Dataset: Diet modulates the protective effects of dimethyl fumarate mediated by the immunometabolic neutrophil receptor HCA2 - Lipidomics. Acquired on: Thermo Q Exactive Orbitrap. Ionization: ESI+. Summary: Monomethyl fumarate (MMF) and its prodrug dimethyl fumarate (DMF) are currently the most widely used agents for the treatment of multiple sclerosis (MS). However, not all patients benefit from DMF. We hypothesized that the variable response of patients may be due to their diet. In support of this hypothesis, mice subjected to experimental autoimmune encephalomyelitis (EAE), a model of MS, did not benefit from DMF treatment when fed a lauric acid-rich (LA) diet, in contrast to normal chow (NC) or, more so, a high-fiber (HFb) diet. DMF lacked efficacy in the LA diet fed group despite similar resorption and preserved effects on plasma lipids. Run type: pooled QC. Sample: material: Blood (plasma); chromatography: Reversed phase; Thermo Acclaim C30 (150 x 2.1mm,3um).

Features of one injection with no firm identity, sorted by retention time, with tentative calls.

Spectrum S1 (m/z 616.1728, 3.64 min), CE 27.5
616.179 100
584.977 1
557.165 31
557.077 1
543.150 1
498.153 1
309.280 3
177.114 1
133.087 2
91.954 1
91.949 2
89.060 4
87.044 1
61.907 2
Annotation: By mass alone: 133.087 C6H13O3+, 89.060 C4H9O2+. The spectrum may be mixed.

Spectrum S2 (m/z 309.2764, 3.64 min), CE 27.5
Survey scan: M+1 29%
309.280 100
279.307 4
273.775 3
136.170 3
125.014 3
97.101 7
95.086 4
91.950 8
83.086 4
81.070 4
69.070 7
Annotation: Ion formula C20H37O2+; adduct and structure open. (p = 0.98).
Peak formulas, by exact mass: m/z 69.070 C5H9+ | m/z 81.070 C6H9+ | m/z 83.086 C6H11+ | m/z 95.086 C7H11+ | m/z 97.101 C7H13+ | m/z 309.280 precursor
Possible structures for C20H36O2 [M+H]+ (probability): 0.12 1-oxacyclohenicos-11-en-2-one, O=C1CCCCCCCCC=CCCCCCCCCCO1 | 0.88 not listed

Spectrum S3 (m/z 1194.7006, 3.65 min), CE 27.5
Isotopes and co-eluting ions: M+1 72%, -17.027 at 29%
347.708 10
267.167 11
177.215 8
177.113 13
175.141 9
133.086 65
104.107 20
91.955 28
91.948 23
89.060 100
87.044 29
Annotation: By mass alone: 104.107 C5H14NO+, 89.060 C4H9O2+, 87.044 C4H7O2+.

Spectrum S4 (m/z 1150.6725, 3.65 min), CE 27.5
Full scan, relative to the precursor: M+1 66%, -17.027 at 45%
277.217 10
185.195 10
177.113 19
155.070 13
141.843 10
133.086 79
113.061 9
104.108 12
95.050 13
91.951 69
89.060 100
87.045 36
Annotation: By mass alone: 113.061 C6H9O2+, 104.108 C5H14NO+, 95.050 C6H7O+, 89.060 C4H9O2+, 87.045 C4H7O2+.

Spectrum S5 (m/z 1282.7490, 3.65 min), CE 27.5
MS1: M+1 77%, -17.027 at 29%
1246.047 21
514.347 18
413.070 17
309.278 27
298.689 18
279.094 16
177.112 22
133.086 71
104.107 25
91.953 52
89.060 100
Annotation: By mass alone: 104.107 C5H14NO+, 89.060 C4H9O2+.

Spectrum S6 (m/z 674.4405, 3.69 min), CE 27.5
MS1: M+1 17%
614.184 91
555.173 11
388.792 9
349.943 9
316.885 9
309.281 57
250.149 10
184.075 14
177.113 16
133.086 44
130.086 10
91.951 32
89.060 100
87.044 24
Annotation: By mass alone: 89.060 C4H9O2+, 87.044 C4H7O2+.

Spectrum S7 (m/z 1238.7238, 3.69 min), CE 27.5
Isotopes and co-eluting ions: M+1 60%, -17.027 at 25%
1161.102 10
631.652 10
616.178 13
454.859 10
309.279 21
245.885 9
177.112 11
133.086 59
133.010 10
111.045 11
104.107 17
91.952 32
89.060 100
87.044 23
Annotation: By mass alone: 111.045 C6H7O2+, 104.107 C5H14NO+, 89.060 C4H9O2+, 87.044 C4H7O2+.

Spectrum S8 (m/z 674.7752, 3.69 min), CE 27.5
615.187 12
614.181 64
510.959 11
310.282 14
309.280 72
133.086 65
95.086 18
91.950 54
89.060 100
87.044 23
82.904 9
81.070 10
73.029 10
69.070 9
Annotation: By mass alone: 95.086 C7H11+, 89.060 C4H9O2+, 87.044 C4H7O2+, 81.070 C6H9+, 73.029 C3H5O2+, 69.070 C5H9+. The spectrum may be mixed.
